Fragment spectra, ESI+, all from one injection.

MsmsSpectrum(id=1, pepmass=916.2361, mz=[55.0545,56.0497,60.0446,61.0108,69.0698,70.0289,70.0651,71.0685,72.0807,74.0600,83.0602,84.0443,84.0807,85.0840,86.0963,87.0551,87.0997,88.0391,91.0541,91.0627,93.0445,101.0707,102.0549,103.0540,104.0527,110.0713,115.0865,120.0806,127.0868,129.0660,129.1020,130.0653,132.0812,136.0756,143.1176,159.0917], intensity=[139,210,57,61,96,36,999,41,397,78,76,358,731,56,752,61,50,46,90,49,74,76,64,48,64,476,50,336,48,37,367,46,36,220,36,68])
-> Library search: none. No confident formula. Fragments with one fitting formula: 159.0917 C10H11N2+, 136.0756 C8H10NO+, 129.1020 C6H13N2O+, 120.0806 C8H10N+, 115.0865 C5H11N2O+, 110.0713 C5H8N3+, 102.0549 C4H8NO2+, 101.0707 C4H9N2O+, 93.0445 C5H5N2+, 91.0541 C7H7+, 87.0551 C3H7N2O+, 86.0963 C5H12N+, 84.0807 C5H10N+, 84.0443 C4H6NO+, 83.0602 C4H7N2+, 74.0600 C3H8NO+, 72.0807 C4H10N+, 70.0651 C4H8N+, 69.0698 C5H9+, 60.0446 C2H6NO+, 56.0497 C3H6N+, 55.0545 C4H7+. Possible markers: 136.0756 (tyrosine immonium), 120.0806 (phenylalanine immonium), 110.0713 (histidine immonium). Observed at 318 s.

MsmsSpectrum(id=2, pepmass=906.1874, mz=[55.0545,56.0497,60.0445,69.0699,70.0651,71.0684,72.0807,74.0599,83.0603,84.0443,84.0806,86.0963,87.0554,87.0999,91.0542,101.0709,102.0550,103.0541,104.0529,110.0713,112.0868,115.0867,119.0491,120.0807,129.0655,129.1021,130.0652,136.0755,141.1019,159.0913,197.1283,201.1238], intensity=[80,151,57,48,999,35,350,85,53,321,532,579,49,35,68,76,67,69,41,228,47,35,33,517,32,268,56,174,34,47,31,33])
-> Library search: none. No confident formula. Fragments with one fitting formula: 136.0755 C8H10NO+, 130.0652 C9H8N+, 129.1021 C6H13N2O+, 120.0807 C8H10N+, 110.0713 C5H8N3+, 103.0541 C8H7+, 102.0550 C4H8NO2+, 101.0709 C4H9N2O+, 91.0542 C7H7+, 86.0963 C5H12N+, 84.0806 C5H10N+, 84.0443 C4H6NO+, 83.0603 C4H7N2+, 74.0599 C3H8NO+, 72.0807 C4H10N+, 70.0651 C4H8N+, 60.0445 C2H6NO+, 56.0497 C3H6N+, 55.0545 C4H7+. Possible markers: 136.0755 (tyrosine immonium), 120.0807 (phenylalanine immonium), 110.0713 (histidine immonium). Observed at 318 s.

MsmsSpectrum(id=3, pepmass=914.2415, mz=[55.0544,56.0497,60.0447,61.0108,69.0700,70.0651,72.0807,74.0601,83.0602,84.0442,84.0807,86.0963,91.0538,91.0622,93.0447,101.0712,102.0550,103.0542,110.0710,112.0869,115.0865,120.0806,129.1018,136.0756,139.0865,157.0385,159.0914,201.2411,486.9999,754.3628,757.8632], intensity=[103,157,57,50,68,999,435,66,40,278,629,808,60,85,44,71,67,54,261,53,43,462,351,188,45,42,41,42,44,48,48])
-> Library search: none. No confident formula. Fragments with one fitting formula: 136.0756 C8H10NO+, 129.1018 C6H13N2O+, 120.0806 C8H10N+, 112.0869 C5H10N3+, 110.0710 C5H8N3+, 103.0542 C8H7+, 102.0550 C4H8NO2+, 101.0712 C4H9N2O+, 91.0538 C7H7+, 86.0963 C5H12N+, 84.0807 C5H10N+, 84.0442 C4H6NO+, 74.0601 C3H8NO+, 72.0807 C4H10N+, 70.0651 C4H8N+, 69.0700 C5H9+, 60.0447 C2H6NO+, 56.0497 C3H6N+, 55.0544 C4H7+. Possible markers: 136.0756 (tyrosine immonium), 120.0806 (phenylalanine immonium), 110.0710 (histidine immonium). Observed at 318 s.

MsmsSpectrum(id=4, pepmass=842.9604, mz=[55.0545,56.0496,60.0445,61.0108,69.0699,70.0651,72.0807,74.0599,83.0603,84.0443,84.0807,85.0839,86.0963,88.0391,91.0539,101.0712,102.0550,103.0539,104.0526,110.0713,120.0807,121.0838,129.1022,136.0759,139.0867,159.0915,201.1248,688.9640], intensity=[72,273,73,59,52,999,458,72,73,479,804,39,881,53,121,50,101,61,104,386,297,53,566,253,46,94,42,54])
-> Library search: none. No confident formula. Fragments with one fitting formula: 159.0915 C10H11N2+, 136.0759 C8H10NO+, 129.1022 C6H13N2O+, 120.0807 C8H10N+, 110.0713 C5H8N3+, 103.0539 C8H7+, 102.0550 C4H8NO2+, 101.0712 C4H9N2O+, 91.0539 C7H7+, 88.0391 C3H6NO2+, 86.0963 C5H12N+, 84.0807 C5H10N+, 84.0443 C4H6NO+, 83.0603 C4H7N2+, 74.0599 C3H8NO+, 72.0807 C4H10N+, 70.0651 C4H8N+, 69.0699 C5H9+, 60.0445 C2H6NO+, 56.0496 C3H6N+, 55.0545 C4H7+. Possible markers: 136.0759 (tyrosine immonium), 120.0807 (phenylalanine immonium), 110.0713 (histidine immonium). Observed at 318 s.

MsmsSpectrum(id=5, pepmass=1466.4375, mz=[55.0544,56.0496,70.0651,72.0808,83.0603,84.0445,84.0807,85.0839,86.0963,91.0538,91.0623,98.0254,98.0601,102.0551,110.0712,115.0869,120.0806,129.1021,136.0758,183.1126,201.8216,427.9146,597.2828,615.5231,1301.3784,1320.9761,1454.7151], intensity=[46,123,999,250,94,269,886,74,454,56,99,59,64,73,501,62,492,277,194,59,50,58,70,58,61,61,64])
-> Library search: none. No confident formula. Fragments with one fitting formula: 136.0758 C8H10NO+, 129.1021 C6H13N2O+, 120.0806 C8H10N+, 115.0869 C5H11N2O+, 110.0712 C5H8N3+, 102.0551 C4H8NO2+, 98.0601 C5H8NO+, 91.0538 C7H7+, 86.0963 C5H12N+, 84.0807 C5H10N+, 84.0445 C4H6NO+, 83.0603 C4H7N2+, 72.0808 C4H10N+, 70.0651 C4H8N+, 56.0496 C3H6N+. Possible markers: 136.0758 (tyrosine immonium), 120.0806 (phenylalanine immonium), 110.0712 (histidine immonium). Observed at 319 s.

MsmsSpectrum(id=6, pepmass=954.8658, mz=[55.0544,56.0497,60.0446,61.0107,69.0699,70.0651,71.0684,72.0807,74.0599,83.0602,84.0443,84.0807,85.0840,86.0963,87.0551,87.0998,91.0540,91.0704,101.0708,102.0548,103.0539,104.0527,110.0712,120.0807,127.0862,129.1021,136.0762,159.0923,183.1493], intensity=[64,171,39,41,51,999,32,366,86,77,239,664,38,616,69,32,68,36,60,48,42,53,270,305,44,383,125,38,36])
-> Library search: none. No confident formula. Fragments with one fitting formula: 129.1021 C6H13N2O+, 120.0807 C8H10N+, 110.0712 C5H8N3+, 101.0708 C4H9N2O+, 91.0540 C7H7+, 87.0551 C3H7N2O+, 86.0963 C5H12N+, 84.0807 C5H10N+, 84.0443 C4H6NO+, 83.0602 C4H7N2+, 74.0599 C3H8NO+, 72.0807 C4H10N+, 70.0651 C4H8N+, 69.0699 C5H9+, 56.0497 C3H6N+, 55.0544 C4H7+. Possible markers: 120.0807 (phenylalanine immonium), 110.0712 (histidine immonium), 86.0963 (leucine or isoleucine immonium). Observed at 319 s.

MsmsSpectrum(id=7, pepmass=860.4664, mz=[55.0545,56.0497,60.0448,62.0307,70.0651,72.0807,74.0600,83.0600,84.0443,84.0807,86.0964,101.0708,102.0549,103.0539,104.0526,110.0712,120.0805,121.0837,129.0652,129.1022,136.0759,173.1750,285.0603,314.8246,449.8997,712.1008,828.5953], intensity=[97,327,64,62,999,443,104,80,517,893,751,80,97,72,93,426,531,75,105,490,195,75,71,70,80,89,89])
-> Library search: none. No confident formula. Fragments with one fitting formula: 136.0759 C8H10NO+, 129.1022 C6H13N2O+, 129.0652 C5H9N2O2+, 120.0805 C8H10N+, 110.0712 C5H8N3+, 103.0539 C8H7+, 102.0549 C4H8NO2+, 101.0708 C4H9N2O+, 86.0964 C5H12N+, 84.0807 C5H10N+, 84.0443 C4H6NO+, 83.0600 C4H7N2+, 74.0600 C3H8NO+, 72.0807 C4H10N+, 70.0651 C4H8N+, 60.0448 C2H6NO+, 56.0497 C3H6N+, 55.0545 C4H7+. Possible markers: 136.0759 (tyrosine immonium), 120.0805 (phenylalanine immonium), 110.0712 (histidine immonium). Observed at 319 s.

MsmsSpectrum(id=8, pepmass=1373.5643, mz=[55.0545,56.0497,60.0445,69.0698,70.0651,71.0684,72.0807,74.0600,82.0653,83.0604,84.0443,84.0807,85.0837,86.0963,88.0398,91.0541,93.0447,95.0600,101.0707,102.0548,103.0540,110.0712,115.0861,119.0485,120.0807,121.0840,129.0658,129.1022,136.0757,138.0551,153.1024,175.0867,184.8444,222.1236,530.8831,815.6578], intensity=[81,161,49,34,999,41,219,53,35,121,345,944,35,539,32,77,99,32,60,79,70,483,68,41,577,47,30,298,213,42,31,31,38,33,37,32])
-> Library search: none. No confident formula. Fragments with one fitting formula: 136.0757 C8H10NO+, 129.1022 C6H13N2O+, 120.0807 C8H10N+, 115.0861 C5H11N2O+, 110.0712 C5H8N3+, 103.0540 C8H7+, 102.0548 C4H8NO2+, 101.0707 C4H9N2O+, 93.0447 C5H5N2+, 91.0541 C7H7+, 86.0963 C5H12N+, 84.0807 C5H10N+, 84.0443 C4H6NO+, 83.0604 C4H7N2+, 74.0600 C3H8NO+, 72.0807 C4H10N+, 70.0651 C4H8N+, 56.0497 C3H6N+, 55.0545 C4H7+. Possible markers: 136.0757 (tyrosine immonium), 120.0807 (phenylalanine immonium), 110.0712 (histidine immonium). Observed at 319 s.

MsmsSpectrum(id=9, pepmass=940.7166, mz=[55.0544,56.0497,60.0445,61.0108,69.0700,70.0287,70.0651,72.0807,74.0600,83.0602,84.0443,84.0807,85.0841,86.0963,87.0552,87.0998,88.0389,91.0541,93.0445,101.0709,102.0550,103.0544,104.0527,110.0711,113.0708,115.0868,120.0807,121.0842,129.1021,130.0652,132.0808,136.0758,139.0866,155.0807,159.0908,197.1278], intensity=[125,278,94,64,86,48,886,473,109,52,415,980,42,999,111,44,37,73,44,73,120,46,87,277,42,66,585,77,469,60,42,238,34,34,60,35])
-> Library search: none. No confident formula. Fragments with one fitting formula: 136.0758 C8H10NO+, 130.0652 C9H8N+, 129.1021 C6H13N2O+, 120.0807 C8H10N+, 115.0868 C5H11N2O+, 110.0711 C5H8N3+, 102.0550 C4H8NO2+, 101.0709 C4H9N2O+, 91.0541 C7H7+, 87.0552 C3H7N2O+, 86.0963 C5H12N+, 84.0807 C5H10N+, 84.0443 C4H6NO+, 83.0602 C4H7N2+, 74.0600 C3H8NO+, 72.0807 C4H10N+, 70.0651 C4H8N+, 69.0700 C5H9+, 60.0445 C2H6NO+, 56.0497 C3H6N+, 55.0544 C4H7+. Possible markers: 136.0758 (tyrosine immonium), 120.0807 (phenylalanine immonium), 110.0711 (histidine immonium). Observed at 319 s.

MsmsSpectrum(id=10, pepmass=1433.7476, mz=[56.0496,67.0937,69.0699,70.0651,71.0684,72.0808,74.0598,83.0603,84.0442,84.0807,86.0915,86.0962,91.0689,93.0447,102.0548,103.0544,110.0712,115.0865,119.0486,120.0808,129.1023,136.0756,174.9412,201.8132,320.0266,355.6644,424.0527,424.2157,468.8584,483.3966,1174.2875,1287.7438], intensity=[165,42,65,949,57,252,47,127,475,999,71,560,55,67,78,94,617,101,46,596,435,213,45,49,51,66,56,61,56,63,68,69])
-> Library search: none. No confident formula. Fragments with one fitting formula: 136.0756 C8H10NO+, 129.1023 C6H13N2O+, 120.0808 C8H10N+, 115.0865 C5H11N2O+, 110.0712 C5H8N3+, 103.0544 C8H7+, 102.0548 C4H8NO2+, 93.0447 C5H5N2+, 86.0962 C5H12N+, 84.0807 C5H10N+, 84.0442 C4H6NO+, 83.0603 C4H7N2+, 72.0808 C4H10N+, 70.0651 C4H8N+, 69.0699 C5H9+, 56.0496 C3H6N+. Possible markers: 136.0756 (tyrosine immonium), 120.0808 (phenylalanine immonium), 110.0712 (histidine immonium). Observed at 319 s.

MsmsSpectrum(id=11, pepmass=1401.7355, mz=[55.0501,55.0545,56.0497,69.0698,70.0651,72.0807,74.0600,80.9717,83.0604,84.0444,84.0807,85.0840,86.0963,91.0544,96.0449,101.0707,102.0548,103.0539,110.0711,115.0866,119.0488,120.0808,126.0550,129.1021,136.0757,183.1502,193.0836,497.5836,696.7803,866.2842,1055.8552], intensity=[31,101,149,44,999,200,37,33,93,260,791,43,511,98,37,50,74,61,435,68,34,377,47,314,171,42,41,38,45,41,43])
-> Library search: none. No confident formula. Fragments with one fitting formula: 136.0757 C8H10NO+, 129.1021 C6H13N2O+, 120.0808 C8H10N+, 115.0866 C5H11N2O+, 110.0711 C5H8N3+, 103.0539 C8H7+, 102.0548 C4H8NO2+, 101.0707 C4H9N2O+, 91.0544 C7H7+, 86.0963 C5H12N+, 84.0807 C5H10N+, 84.0444 C4H6NO+, 83.0604 C4H7N2+, 72.0807 C4H10N+, 70.0651 C4H8N+, 56.0497 C3H6N+, 55.0545 C4H7+. Possible markers: 136.0757 (tyrosine immonium), 120.0808 (phenylalanine immonium), 110.0711 (histidine immonium). Observed at 320 s.

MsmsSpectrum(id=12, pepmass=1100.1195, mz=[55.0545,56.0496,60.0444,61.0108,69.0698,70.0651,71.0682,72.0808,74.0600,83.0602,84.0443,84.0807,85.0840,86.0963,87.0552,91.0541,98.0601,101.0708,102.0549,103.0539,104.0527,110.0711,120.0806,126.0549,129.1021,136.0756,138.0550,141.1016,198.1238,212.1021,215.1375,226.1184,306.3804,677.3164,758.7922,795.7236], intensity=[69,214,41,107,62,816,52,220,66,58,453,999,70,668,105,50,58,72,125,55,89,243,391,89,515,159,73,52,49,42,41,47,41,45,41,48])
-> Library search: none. No confident formula. Fragments with one fitting formula: 138.0550 C7H8NO2+, 136.0756 C8H10NO+, 129.1021 C6H13N2O+, 126.0549 C6H8NO2+, 120.0806 C8H10N+, 110.0711 C5H8N3+, 103.0539 C8H7+, 102.0549 C4H8NO2+, 101.0708 C4H9N2O+, 98.0601 C5H8NO+, 87.0552 C3H7N2O+, 86.0963 C5H12N+, 84.0807 C5H10N+, 84.0443 C4H6NO+, 83.0602 C4H7N2+, 74.0600 C3H8NO+, 72.0808 C4H10N+, 70.0651 C4H8N+, 69.0698 C5H9+, 56.0496 C3H6N+, 55.0545 C4H7+. Possible markers: 136.0756 (tyrosine immonium), 120.0806 (phenylalanine immonium), 110.0711 (histidine immonium). Observed at 320 s.

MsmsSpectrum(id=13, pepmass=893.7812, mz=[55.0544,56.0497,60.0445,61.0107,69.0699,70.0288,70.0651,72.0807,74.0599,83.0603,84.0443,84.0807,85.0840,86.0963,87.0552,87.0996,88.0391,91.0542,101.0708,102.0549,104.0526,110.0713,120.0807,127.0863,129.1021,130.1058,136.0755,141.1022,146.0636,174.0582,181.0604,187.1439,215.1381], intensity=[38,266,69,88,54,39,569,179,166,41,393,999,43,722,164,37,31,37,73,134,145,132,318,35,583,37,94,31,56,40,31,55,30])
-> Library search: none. No confident formula. Fragments with one fitting formula: 136.0755 C8H10NO+, 129.1021 C6H13N2O+, 120.0807 C8H10N+, 110.0713 C5H8N3+, 102.0549 C4H8NO2+, 101.0708 C4H9N2O+, 87.0552 C3H7N2O+, 86.0963 C5H12N+, 84.0807 C5H10N+, 84.0443 C4H6NO+, 74.0599 C3H8NO+, 72.0807 C4H10N+, 70.0651 C4H8N+, 69.0699 C5H9+, 60.0445 C2H6NO+, 56.0497 C3H6N+. Possible markers: 120.0807 (phenylalanine immonium), 86.0963 (leucine or isoleucine immonium), 84.0807 (lysine or pipecolate immonium). Observed at 320 s.

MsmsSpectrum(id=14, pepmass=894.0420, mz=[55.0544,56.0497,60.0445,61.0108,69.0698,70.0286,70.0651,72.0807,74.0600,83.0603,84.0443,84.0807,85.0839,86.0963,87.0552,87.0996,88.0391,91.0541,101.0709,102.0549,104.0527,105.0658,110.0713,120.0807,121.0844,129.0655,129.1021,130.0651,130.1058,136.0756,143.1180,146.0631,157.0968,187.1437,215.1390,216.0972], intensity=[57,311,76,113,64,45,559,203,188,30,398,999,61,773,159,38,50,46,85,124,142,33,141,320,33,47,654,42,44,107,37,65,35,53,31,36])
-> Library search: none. No confident formula. Fragments with one fitting formula: 136.0756 C8H10NO+, 129.1021 C6H13N2O+, 120.0807 C8H10N+, 110.0713 C5H8N3+, 102.0549 C4H8NO2+, 101.0709 C4H9N2O+, 88.0391 C3H6NO2+, 87.0552 C3H7N2O+, 86.0963 C5H12N+, 84.0807 C5H10N+, 84.0443 C4H6NO+, 74.0600 C3H8NO+, 72.0807 C4H10N+, 70.0651 C4H8N+, 69.0698 C5H9+, 60.0445 C2H6NO+, 56.0497 C3H6N+, 55.0544 C4H7+. Possible markers: 120.0807 (phenylalanine immonium), 86.0963 (leucine or isoleucine immonium), 84.0807 (lysine or pipecolate immonium). Observed at 321 s.

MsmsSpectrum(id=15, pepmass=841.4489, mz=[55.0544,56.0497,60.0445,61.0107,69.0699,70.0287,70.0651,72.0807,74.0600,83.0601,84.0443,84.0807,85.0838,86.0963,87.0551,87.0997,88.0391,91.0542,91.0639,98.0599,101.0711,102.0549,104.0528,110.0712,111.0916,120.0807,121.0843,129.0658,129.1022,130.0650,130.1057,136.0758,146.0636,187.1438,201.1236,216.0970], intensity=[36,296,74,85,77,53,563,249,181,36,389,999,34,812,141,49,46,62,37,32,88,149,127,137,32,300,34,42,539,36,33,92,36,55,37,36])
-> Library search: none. No confident formula. Fragments with one fitting formula: 136.0758 C8H10NO+, 129.1022 C6H13N2O+, 120.0807 C8H10N+, 110.0712 C5H8N3+, 102.0549 C4H8NO2+, 101.0711 C4H9N2O+, 91.0542 C7H7+, 87.0551 C3H7N2O+, 86.0963 C5H12N+, 84.0807 C5H10N+, 84.0443 C4H6NO+, 74.0600 C3H8NO+, 72.0807 C4H10N+, 70.0651 C4H8N+, 70.0287 C3H4NO+, 69.0699 C5H9+, 60.0445 C2H6NO+, 56.0497 C3H6N+. Possible markers: 120.0807 (phenylalanine immonium), 86.0963 (leucine or isoleucine immonium), 84.0807 (lysine or pipecolate immonium). Observed at 321 s.

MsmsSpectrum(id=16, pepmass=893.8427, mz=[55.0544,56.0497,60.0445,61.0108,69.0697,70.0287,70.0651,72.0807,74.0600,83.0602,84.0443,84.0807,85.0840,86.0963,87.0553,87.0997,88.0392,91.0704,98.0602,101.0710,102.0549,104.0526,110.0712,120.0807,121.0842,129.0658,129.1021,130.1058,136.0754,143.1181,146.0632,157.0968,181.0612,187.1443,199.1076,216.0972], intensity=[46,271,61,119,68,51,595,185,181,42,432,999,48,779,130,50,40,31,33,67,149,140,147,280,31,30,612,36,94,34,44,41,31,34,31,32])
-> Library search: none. No confident formula. Fragments with one fitting formula: 136.0754 C8H10NO+, 129.1021 C6H13N2O+, 120.0807 C8H10N+, 110.0712 C5H8N3+, 102.0549 C4H8NO2+, 101.0710 C4H9N2O+, 87.0553 C3H7N2O+, 86.0963 C5H12N+, 84.0807 C5H10N+, 84.0443 C4H6NO+, 74.0600 C3H8NO+, 72.0807 C4H10N+, 70.0651 C4H8N+, 70.0287 C3H4NO+, 69.0697 C5H9+, 60.0445 C2H6NO+, 56.0497 C3H6N+. Possible markers: 120.0807 (phenylalanine immonium), 86.0963 (leucine or isoleucine immonium), 84.0807 (lysine or pipecolate immonium). Observed at 321 s.

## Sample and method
Source: Mus musculus
Acquired on: Q Exactive
Study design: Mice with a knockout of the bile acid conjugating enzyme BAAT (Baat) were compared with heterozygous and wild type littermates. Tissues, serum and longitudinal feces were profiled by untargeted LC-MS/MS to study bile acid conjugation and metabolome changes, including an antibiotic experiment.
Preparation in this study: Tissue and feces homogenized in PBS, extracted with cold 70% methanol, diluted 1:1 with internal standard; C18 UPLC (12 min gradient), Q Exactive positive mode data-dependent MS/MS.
Sample metadata: material: ileum; extract: 70% methanol
Data set: BAAT knockout mouse metabolome
